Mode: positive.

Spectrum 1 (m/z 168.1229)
84.9598,49.6
85.9632,10.4
89.0598,100.0 C4H9O2+ (piece *CCOCCO)
102.9703,12.9
103.9736,2.9
107.0703,6.7 C4H11O3+ (piece *OCCOCCO)
120.9809,8.9
126.0553,2.6
133.0859,10.1 C6H13O3+
143.9964,2.6
144.9987,4.7
151.0965,47.6 C6H15O4+
Interpretation: Likely Triethylene glycol, OCCOCCOCCO (C6H14O4, [M+NH4]+). Retention time: 63 s.
Candidates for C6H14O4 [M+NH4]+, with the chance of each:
Triethylene glycol, OCCOCCOCCO (82%)
something else (18%)

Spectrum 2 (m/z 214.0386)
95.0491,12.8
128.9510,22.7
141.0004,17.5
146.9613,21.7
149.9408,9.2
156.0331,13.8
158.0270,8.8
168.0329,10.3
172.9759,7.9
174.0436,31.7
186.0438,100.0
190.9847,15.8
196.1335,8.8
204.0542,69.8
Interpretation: Probably not a sample metabolite as such: calcium adduct ion, CaC8H11N2ONa+. Retention time: 66 s.

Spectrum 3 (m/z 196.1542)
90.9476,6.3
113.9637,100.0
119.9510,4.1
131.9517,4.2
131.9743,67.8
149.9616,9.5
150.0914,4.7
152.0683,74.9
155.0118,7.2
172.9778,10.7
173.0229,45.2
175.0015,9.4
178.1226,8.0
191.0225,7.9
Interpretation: Reads as inorganic or metal-containing ion. A better scan would help confirm this. Retention time: 67 s.

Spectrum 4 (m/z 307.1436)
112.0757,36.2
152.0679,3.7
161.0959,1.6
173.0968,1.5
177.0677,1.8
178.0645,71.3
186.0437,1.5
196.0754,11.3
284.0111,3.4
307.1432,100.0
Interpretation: Formula candidates: C19H19N2O2+ (score 0.87, explains 70%). The first would be C19H18N2O2 as [M+H]+. If C19H19N2O2+: assigned ions: 196.0754 C13H10NO+, 178.0645 C13H8N+, 112.0757 C6H10NO+. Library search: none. Retention time: 69 s.

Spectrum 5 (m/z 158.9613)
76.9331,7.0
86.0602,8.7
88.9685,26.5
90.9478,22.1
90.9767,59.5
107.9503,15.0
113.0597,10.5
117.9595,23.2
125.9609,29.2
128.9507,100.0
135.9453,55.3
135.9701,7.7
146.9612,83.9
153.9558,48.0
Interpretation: Reads as inorganic or metal-containing ion. Retention time: 69 s.

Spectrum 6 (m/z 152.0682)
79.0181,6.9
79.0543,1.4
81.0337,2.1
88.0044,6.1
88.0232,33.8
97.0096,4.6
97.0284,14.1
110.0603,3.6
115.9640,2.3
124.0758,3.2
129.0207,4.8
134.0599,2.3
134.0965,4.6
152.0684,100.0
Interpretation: Composition C6H11NNaO2+; not identified further. This ion alone may not settle the call. Retention time: 76 s.

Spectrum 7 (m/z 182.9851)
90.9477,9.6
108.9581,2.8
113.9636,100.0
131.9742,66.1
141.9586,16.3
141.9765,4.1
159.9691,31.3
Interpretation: Reads as inorganic or metal-containing ion. Retention time: 80 s.

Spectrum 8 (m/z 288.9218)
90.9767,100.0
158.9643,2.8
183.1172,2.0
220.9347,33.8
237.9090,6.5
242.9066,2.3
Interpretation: Reads as inorganic or metal-containing ion. Retention time: 89 s.

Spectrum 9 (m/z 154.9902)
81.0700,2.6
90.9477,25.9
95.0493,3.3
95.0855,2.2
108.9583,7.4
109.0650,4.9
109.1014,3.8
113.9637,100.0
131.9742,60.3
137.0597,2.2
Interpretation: Probably not a sample metabolite as such: iron adduct ion, FeC4H7N2O+. Retention time: 93 s.

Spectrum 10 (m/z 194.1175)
107.0490,3.1 C7H7O+
111.9681,1.8
130.0167,2.1
135.0440,42.7 C8H7O2+
141.9702,3.5
142.9781,2.3
147.1171,4.4
151.0749,1.2
152.9475,1.6
170.9577,2.7
170.9731,7.5
176.0698,1.2
176.1068,7.0 C11H14NO+
194.1174,100.0 precursor
Interpretation: Likely formula C11H15NO2 ([M+H]+, ion C11H16NO2+). Retention time: 95 s.
Candidates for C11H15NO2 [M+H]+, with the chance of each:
2-phenyl-2-(propylamino)acetic acid, CCCNC(C(=O)O)c1ccccc1 (14%)
2-phenyl-2-(trimethylazaniumyl)acetate, C[N+](C)(C)C(C(=O)[O-])c1ccccc1 (7%)
something else (79%)

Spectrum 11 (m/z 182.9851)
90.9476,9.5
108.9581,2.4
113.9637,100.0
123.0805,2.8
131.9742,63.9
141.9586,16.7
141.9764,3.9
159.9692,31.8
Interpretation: Reads as inorganic or metal-containing ion. Retention time: 103 s.

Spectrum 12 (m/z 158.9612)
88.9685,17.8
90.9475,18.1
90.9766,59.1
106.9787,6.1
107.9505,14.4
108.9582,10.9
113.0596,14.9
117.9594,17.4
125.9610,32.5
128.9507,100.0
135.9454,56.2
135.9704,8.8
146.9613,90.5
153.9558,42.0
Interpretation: Reads as inorganic or metal-containing ion. Retention time: 108 s.

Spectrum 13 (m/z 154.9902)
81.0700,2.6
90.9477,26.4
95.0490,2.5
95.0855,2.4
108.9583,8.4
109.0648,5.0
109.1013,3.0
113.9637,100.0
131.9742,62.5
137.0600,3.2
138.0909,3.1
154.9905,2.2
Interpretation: Probably not a sample metabolite as such: iron adduct ion, FeC4H7N2O+. Retention time: 115 s.

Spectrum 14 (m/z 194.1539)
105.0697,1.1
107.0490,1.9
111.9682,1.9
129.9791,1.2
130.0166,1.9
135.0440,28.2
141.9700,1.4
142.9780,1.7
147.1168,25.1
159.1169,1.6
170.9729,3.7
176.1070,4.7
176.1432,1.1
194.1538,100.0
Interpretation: Best ion formula, uncertain: C12H20NO+. Retention time: 122 s.

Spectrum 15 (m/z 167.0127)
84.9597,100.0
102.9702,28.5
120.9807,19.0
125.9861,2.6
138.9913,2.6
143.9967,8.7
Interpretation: Reads as inorganic or metal-containing ion. Retention time: 125 s.

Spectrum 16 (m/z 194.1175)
105.0700,2.0 C8H9+
107.0491,2.5 C7H7O+
111.9683,1.8
130.0169,1.9
135.0440,45.5 C8H7O2+
141.9702,2.8
142.9783,1.9
147.1168,23.6
170.9580,2.4
170.9731,5.6
176.0706,2.1
176.1066,10.7 C11H14NO+
181.0719,2.1
194.1176,100.0 precursor
Interpretation: Likely formula C11H15NO2 ([M+H]+, ion C11H16NO2+). Retention time: 126 s.
Candidates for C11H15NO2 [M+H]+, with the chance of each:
2-phenyl-2-(propylamino)acetic acid, CCCNC(C(=O)O)c1ccccc1 (13%)
2-phenyl-2-(trimethylazaniumyl)acetate, C[N+](C)(C)C(C(=O)[O-])c1ccccc1 (7%)
something else (80%)

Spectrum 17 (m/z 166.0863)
102.0218,6.2
120.0322,2.7
120.0450,5.8 C7H6NO+
122.0600,4.0 C7H8NO+
123.0680,6.1 C7H9NO+•
124.0756,4.1 C7H10NO+
124.0868,6.2
138.0912,3.8 C8H12NO+
148.0394,2.9
148.0755,5.9 C9H10NO+
148.1119,5.3
149.0821,13.3
151.0628,18.5 C8H9NO2+•
166.0862,100.0 precursor
Interpretation: Likely formula C9H11NO2 ([M+H]+, ion C9H12NO2+). Retention time: 130 s.

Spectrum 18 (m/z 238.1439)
94.0650,3.3 C6H8N+
106.0648,4.2 C7H8N+
125.0709,13.1
126.0745,7.1
135.0802,2.4 C9H11O+
161.0961,2.5 C11H13O+
172.1118,2.5 C12H14N+
174.1277,2.6 C12H16N+
190.1223,4.3 C12H16NO+
192.1378,2.9 C12H18NO+
202.1225,12.8 C13H16NO+
203.1048,2.8
220.1327,21.6 C13H18NO2+
238.1424,100.0 precursor
Interpretation: Likely formula C13H19NO3 ([M+H]+, ion C13H20NO3+). Retention time: 132 s.
Candidates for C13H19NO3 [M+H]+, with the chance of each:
[C-]#[N+]CCC1CCC2OC3CC2(CCC3O)O1 (15%)
Angustimaline, CC(=O)C1=COCC2C1CC1C(O)CC2N1C (4%)
something else (81%)

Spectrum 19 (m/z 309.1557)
81.0440,3.2 C4H5N2+
122.0712,21.9 C6H8N3+
123.0785,1.4
165.1136,16.9 C8H13N4+
193.1080,2.1
211.1195,2.1
221.1030,1.3
261.1346,1.6
279.1452,57.2 C13H19N4O3+
291.1465,4.7
309.1559,100.0 precursor
Interpretation: Best ion formula, uncertain: C14H21N4O4+. Retention time: 133 s.

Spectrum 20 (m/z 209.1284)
84.9598,47.9
85.9632,7.2
102.9703,10.9
120.9808,7.3
125.9864,3.7
143.9968,15.2
145.0009,8.6
148.1119,4.7 C10H14N+
162.0783,3.6
163.1113,2.3
176.0942,7.2
191.0814,2.3
191.1179,94.6 C11H15N2O+
209.1281,100.0 precursor
Interpretation: Best ion formula, uncertain: C11H17N2O2+. Retention time: 136 s.

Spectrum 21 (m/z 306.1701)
83.0732,1.5
96.0808,18.7 C6H10N+
119.0857,1.1 C9H11+
146.0969,1.0 C10H12N+
191.0693,1.3 C11H11O3+
214.0848,1.1
228.1387,3.4 C15H18NO+
246.1493,1.4 C15H20NO2+
256.1330,3.2 C16H18NO2+
274.1437,19.2 C16H20NO3+
288.1326,1.3
288.1637,4.6
306.1705,100.0 precursor
Interpretation: Likely formula C17H23NO4 ([M+H]+, ion C17H24NO4+). Retention time: 138 s.
Candidates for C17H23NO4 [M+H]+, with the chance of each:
COC1CC=C2CCN3CCCC4(O)COC(=O)C=C4C23C1 (19%)
something else (81%)

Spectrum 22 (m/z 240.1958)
84.0808,1.2
89.0596,3.4
96.0809,1.5
98.0602,1.2
98.0963,1.5
107.0854,1.2
123.0806,1.3
134.0889,1.3
152.1433,1.7
182.1540,50.8 C11H20NO+
222.1126,2.0
222.1482,6.1
222.1854,3.2 C14H24NO+
240.1959,100.0 precursor
Interpretation: Likely formula C14H25NO2 ([M+H]+, ion C14H26NO2+). Retention time: 144 s.

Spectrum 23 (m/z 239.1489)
89.0597,100.0 C4H9O2+
107.0702,3.6
126.0744,3.2
133.0859,40.5 C6H13O3+
135.0804,4.0 C9H11O+
151.0964,3.3
153.0911,7.8 C9H13O2+
161.0961,2.3
163.0754,3.3
177.1123,3.7
207.1143,2.2
221.0764,2.4
221.1317,4.5
221.1650,5.8
Interpretation: [M+H]+ of C10H22O6; best candidate, uncertain: pentaethylene glycol, OCCOCCOCCOCCOCCO. Retention time: 145 s.
Candidates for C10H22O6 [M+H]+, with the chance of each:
pentaethylene glycol, OCCOCCOCCOCCOCCO (54%)
something else (46%)

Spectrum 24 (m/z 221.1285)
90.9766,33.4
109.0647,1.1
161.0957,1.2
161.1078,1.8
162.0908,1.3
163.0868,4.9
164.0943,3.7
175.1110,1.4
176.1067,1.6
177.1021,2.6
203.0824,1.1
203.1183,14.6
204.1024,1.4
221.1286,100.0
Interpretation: Best ion formula, uncertain: C12H17N2O2+. Retention time: 145 s.

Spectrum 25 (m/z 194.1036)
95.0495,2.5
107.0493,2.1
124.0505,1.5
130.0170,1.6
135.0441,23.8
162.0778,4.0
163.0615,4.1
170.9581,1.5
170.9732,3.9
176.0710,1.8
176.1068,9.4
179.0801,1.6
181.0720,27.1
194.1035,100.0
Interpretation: Composition C8H12N5O+; not identified further. A better scan would help confirm this. Retention time: 148 s.

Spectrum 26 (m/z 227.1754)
79.0545,2.4 C6H7+
84.9597,1.3
90.9767,16.8
96.0808,18.1 C6H10N+
97.0648,1.6 C6H9O+
109.0648,0.9 C7H9O+
111.0803,1.0 C7H11O+
113.1072,3.4 C6H13N2+
114.0913,13.4 C6H12NO+
158.9643,0.9
163.0023,1.3
209.1650,21.2 C12H21N2O+
210.1488,3.0 C12H20NO2+
227.1755,100.0 precursor
Interpretation: Best ion formula, uncertain: C12H23N2O2+. Retention time: 152 s.

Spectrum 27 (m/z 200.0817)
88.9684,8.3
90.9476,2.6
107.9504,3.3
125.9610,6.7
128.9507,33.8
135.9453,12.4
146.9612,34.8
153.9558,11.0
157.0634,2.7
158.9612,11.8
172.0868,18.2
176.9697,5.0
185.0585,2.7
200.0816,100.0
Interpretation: Precursor loses CO to 172.0868. Small ions: 172.0868 C10H10N3+. No confident formula. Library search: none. Retention time: 155 s.

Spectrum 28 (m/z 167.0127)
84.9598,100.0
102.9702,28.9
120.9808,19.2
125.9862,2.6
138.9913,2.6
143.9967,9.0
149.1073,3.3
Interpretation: Reads as inorganic or metal-containing ion. Retention time: 156 s.

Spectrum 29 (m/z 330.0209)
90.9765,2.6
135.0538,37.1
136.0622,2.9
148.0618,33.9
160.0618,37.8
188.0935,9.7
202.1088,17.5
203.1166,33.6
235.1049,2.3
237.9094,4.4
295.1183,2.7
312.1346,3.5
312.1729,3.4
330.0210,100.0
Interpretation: No confident formula. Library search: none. Retention time: 160 s.

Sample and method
Source given for the study: environmental samples
Instrument: Q Exactive
Preparation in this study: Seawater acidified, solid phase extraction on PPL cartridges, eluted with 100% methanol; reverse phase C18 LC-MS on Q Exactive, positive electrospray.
Setting: oxycline
Material: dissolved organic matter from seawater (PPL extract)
Extract: solid phase extraction (PPL), methanol
Method: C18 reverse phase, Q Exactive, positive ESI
Data set: Lab ETNP 2017 and 2018
MassIVE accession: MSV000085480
